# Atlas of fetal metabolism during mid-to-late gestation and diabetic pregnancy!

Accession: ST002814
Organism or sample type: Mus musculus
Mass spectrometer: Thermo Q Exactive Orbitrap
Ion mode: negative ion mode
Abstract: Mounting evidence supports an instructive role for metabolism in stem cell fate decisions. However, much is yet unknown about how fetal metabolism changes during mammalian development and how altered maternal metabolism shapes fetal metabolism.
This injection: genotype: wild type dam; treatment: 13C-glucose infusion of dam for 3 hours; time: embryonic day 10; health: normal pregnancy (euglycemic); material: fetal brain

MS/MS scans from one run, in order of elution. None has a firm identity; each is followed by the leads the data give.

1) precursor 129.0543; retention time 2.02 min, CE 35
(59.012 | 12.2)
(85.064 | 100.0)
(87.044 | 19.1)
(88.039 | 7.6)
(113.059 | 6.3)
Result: Neutral losses: C2H2O to 87.044, CO2 to 85.064.

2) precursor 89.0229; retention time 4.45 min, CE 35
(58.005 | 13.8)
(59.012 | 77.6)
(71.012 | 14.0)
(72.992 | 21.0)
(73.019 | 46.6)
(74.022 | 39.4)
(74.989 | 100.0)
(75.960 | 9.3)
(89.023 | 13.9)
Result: Neutral losses: H2O to 71.012, CH2O to 59.012.

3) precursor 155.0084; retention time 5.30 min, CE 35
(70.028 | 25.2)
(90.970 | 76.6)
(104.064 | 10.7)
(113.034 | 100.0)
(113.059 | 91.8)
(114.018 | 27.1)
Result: Ion formula probably C5H3N2O4-. This scan alone may not settle the call. Much of the strong signal is not assigned to this ion.

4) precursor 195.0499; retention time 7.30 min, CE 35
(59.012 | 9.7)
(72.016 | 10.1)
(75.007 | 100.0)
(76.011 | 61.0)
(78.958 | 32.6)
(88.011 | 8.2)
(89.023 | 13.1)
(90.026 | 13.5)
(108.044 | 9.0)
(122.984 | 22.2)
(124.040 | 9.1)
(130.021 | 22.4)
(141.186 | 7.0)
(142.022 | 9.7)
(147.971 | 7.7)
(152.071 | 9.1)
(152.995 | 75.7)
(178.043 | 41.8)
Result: Composition C6H11O7-; not identified further. This scan alone may not settle the call. Much of the strong signal is not assigned to this ion.

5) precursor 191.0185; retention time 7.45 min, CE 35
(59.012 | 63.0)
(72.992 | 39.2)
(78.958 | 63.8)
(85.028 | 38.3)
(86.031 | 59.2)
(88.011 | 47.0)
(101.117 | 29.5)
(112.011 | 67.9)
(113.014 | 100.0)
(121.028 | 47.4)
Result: Composition C6H7O7-; not identified further. Much of the strong signal is not assigned to this ion.

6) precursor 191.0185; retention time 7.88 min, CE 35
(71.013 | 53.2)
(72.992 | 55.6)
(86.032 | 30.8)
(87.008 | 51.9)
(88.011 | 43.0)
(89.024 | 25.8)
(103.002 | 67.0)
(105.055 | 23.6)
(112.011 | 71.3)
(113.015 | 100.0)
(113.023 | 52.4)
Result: Ion formula probably C6H7O7-.

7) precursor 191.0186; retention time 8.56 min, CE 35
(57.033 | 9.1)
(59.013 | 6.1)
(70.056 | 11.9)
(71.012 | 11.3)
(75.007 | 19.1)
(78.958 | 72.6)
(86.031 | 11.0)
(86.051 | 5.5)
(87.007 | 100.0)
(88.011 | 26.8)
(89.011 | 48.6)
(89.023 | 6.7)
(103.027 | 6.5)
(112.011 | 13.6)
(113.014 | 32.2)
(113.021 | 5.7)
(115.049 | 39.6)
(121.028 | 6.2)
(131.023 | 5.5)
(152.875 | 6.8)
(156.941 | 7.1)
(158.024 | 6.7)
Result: Ion C6H7O7-, likely [M-H]- of C6H8O7; structure open. Much of the strong signal is not assigned to this ion.
